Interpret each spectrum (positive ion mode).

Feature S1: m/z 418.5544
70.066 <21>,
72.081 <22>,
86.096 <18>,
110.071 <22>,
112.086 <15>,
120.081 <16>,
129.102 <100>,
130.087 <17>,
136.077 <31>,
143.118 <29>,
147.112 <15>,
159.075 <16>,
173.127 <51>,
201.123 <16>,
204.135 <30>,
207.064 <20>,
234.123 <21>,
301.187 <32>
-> Fragments with one fitting formula: 86.096 C5H12N+, 72.081 C4H10N+, 70.066 C4H8N+. Often a marker: 86.096 (leucine or isoleucine immonium), 70.066 (proline immonium); isomers are possible. Formula: undetermined. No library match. It comes off at 3.1 min.

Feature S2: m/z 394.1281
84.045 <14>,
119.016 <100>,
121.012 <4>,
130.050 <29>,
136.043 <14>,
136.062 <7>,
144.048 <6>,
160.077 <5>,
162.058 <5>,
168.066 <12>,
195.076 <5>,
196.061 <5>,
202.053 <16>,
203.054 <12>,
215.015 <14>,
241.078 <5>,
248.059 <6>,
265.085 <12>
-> [M+H]+ of C14H23N3O8S, probably CSCC(NC(=O)CCC(NC(=O)CCC(N)C(=O)O)C(=O)O)C(=O)O. Class: Carboxylic acids and derivatives. It comes off at 0.4 min.
Candidates for C14H23N3O8S [M+H]+, with the chance of each: CSCC(NC(=O)CCC(NC(=O)CCC(N)C(=O)O)C(=O)O)C(=O)O 74% | something else 26%
Peak formulas, by exact mass: 84.045: C4H6NO+ | 119.016: C4H7O2S+ (piece *C(CSC)C(=O)O) | 130.050: C5H8NO3+ (piece *C(=O)CCC(N)C(=O)O) | 136.043: C4H10NO2S+ (piece *NC(CSC)C(=O)O) | 136.062: C4H10NO4+ | 144.048: C6H10NOS+ | 160.077: C10H10NO+ | 162.058: C6H12NO2S+ | 168.066: C8H10NO3+ | 195.076: C9H11N2O3+ | 202.053: C8H12NO3S+ | 215.015: C12H7O2S+ | 248.059: C9H14NO5S+ (piece *C(CCC(=O)NC(CSC)C(=O)O)C(=O)O) | 265.085: C9H17N2O5S+ (piece *NC(CCC(=O)NC(CSC)C(=O)O)C(=O)O)

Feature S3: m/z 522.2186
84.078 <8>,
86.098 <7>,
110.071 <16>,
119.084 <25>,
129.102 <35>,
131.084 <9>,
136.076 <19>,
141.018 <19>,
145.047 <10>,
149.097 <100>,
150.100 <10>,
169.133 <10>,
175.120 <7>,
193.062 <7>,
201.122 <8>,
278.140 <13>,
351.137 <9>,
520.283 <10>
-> Likely formula C22H32O13 ([M+NH4]+, ion C22H36NO13+). This scan alone may not settle the call. It comes off at 3.0 min.
Peak formulas, by exact mass: 119.084: C9H11+ | 131.084: C10H11+ | 141.018: C6H5O4+ | 149.097: C10H13O+ | 193.062: C14H9O+ | 278.140: C15H20NO4+

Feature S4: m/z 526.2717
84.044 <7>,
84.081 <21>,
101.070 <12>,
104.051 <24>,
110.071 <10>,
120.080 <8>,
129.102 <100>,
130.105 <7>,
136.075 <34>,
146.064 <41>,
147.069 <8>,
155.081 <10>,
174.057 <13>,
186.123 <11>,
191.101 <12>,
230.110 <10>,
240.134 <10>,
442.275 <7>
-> Fragments with one fitting formula: 101.070 C4H9N2O+, 84.081 C5H10N+. Often a marker: 84.081 (lysine or pipecolate immonium); isomers are possible. Formula: undetermined. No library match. It comes off at 3.1 min.

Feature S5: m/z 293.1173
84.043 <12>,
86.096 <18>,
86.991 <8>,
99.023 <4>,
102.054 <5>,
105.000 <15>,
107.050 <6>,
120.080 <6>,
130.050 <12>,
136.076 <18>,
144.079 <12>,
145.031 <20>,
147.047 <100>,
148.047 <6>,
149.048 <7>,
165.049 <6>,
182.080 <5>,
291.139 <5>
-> Tentatively CCCSCC(NC(=O)CCC(N)C(=O)O)C(=O)O (C11H20N2O5S, [M+H]+). Class: Carboxylic acids and derivatives. This scan alone may not settle the call. It comes off at 1.2 min.
Candidates for C11H20N2O5S [M+H]+, with the chance of each: CCCSCC(NC(=O)CCC(N)C(=O)O)C(=O)O 68% | something else 32%
Peak formulas, by exact mass: 84.043: C4H6NO+ | 86.096: C5H12N+ | 86.991: C3H3OS+ | 102.054: C4H8NO2+ | 105.000: C3H5O2S+ | 107.050: C7H7O+ | 120.080: C8H10N+ | 130.050: C5H8NO3+ | 136.076: C8H10NO+ | 144.079: C10H10N+ | 145.031: C6H9O2S+ | 147.047: C6H11O2S+ | 182.080: C9H12NO3+

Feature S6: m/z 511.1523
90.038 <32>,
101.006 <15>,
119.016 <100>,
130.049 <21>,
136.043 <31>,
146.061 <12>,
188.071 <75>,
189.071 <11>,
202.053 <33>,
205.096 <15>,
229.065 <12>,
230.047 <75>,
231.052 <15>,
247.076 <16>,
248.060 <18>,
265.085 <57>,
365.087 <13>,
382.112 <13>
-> Likely formula C18H30N4O9S2 ([M+H]+, ion C18H31N4O9S2+). Class: Carboxylic acids and derivatives. It comes off at 1.0 min.
Candidates for C18H30N4O9S2 [M+H]+, with the chance of each: CSCC(NC(=O)CCC(NC(=O)C(CSC)NC(=O)CCC(N)C(=O)O)C(=O)O)C(=O)O (in silico) 20% | something else 80%
Peak formulas, by exact mass: 90.038: C3H8NS+ | 101.006: C4H5OS+ | 119.016: C4H7O2S+ | 130.049: C5H8NO3+ | 136.043: C4H10NO2S+ | 146.061: C9H8NO+ | 188.071: C11H10NO2+ | 202.053: C8H12NO3S+ | 205.096: C11H13N2O2+ | 248.060: C9H14NO5S+

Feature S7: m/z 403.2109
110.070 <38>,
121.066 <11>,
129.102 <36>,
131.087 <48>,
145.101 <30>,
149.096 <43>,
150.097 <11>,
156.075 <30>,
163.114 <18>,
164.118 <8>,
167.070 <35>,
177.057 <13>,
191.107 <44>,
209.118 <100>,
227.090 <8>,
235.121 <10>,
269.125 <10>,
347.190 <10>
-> Formula: undetermined. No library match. It comes off at 3.0 min.

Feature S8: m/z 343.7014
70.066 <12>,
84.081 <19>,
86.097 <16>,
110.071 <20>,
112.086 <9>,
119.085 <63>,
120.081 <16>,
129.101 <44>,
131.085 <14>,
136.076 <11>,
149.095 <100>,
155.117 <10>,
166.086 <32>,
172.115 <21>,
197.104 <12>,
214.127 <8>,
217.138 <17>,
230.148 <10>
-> Fragments with one fitting formula: 86.097 C5H12N+, 84.081 C5H10N+, 70.066 C4H8N+. Often a marker: 86.097 (leucine or isoleucine immonium), 84.081 (lysine or pipecolate immonium); isomers are possible. Formula: undetermined. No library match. It comes off at 3.1 min.

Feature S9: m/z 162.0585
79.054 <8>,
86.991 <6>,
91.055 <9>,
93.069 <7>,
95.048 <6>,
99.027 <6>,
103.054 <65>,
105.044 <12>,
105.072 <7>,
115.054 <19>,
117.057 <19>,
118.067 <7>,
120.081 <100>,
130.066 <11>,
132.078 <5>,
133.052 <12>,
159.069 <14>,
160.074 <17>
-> Tentative composition C6H12NO2S+. This spectrum alone may not be enough to confirm it. Much of the strong signal is not assigned to this ion. It comes off at 0.5 min.

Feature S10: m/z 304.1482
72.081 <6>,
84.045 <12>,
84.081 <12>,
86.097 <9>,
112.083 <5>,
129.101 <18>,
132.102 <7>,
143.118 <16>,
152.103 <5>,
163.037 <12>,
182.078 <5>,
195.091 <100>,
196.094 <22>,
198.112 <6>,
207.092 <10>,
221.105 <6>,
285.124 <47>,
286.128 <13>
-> Fragments with one fitting formula: 86.097 C5H12N+, 84.081 C5H10N+, 84.045 C4H6NO+, 72.081 C4H10N+. Formula: undetermined. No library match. It comes off at 2.7 min.

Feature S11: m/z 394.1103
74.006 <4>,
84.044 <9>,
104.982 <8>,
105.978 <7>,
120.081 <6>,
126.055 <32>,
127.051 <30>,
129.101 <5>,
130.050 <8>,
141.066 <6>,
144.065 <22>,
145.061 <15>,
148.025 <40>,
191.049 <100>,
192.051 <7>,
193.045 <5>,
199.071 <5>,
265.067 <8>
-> Tentative composition C14H24N3O6S2+. It comes off at 2.9 min.
Candidates for C14H23N3O6S2 [M+H]+, with the chance of each: C=CCSSCC(NC(=O)CCC(N)C(=O)O)C(=O)NC(C)C(=O)O (in silico) 13% | something else 87%
Peak formulas, by exact mass: 74.006: C2H4NS+ | 84.044: C4H6NO+ | 120.081: C8H10N+ | 126.055: C6H8NO2+ | 127.051: C5H7N2O2+ | 129.101: C6H13N2O+ | 130.050: C5H8NO3+ | 141.066: C6H9N2O2+ | 144.065: C6H10NO3+ | 145.061: C5H9N2O3+ | 199.071: C8H11N2O4+ | 265.067: C9H17N2O3S2+

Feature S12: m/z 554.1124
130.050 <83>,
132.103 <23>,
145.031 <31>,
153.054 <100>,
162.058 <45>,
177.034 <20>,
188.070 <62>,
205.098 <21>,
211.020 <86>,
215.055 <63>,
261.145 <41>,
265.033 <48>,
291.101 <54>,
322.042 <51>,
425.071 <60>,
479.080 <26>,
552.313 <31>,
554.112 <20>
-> Losses from the precursor: C2H5NO2 to 479.080, C5H7NO3 to 425.071. Formula: undetermined. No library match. It comes off at 1.0 min.

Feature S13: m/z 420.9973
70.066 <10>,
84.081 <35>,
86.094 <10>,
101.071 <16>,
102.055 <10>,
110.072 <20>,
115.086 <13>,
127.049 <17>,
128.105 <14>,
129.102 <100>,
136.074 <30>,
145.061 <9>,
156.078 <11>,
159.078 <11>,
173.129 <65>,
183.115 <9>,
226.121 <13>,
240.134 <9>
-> Fragments with one fitting formula: 115.086 C5H11N2O+, 102.055 C4H8NO2+, 101.071 C4H9N2O+, 86.094 C5H12N+, 84.081 C5H10N+, 70.066 C4H8N+. Often a marker: 84.081 (lysine or pipecolate immonium); isomers are possible. Formula: undetermined. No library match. It comes off at 3.1 min.

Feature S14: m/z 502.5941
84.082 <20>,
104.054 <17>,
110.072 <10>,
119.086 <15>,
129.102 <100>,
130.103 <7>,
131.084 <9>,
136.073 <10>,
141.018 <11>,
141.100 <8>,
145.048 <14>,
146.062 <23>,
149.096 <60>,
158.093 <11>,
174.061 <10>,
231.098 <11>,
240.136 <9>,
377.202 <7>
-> Fragments with one fitting formula: 84.082 C5H10N+. Often a marker: 84.082 (lysine or pipecolate immonium); isomers are possible. Formula: undetermined. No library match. It comes off at 3.0 min.

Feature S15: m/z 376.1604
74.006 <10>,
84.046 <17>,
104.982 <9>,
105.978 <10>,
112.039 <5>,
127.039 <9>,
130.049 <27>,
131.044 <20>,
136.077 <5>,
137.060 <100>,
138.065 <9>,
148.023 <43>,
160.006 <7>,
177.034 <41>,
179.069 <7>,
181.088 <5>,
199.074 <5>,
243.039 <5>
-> The ion is C16H26NO9+. This scan alone may not settle the call. It comes off at 2.4 min.
Peak formulas, by exact mass: 104.982: C2HO5+ | 127.039: C6H7O3+ | 137.060: C8H9O2+ | 179.069: C10H11O3+ | 181.088: C10H13O3+ | 199.074: C13H11O2+

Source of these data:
Source given for the study: food metagenome
MS platform: maXis
Sample metadata: extract: ethanol-water; material: food; method: C18 reverse phase, positive ESI, maXis Impact HD
Study: GFOP - Food - Plate1-26;28
Accession: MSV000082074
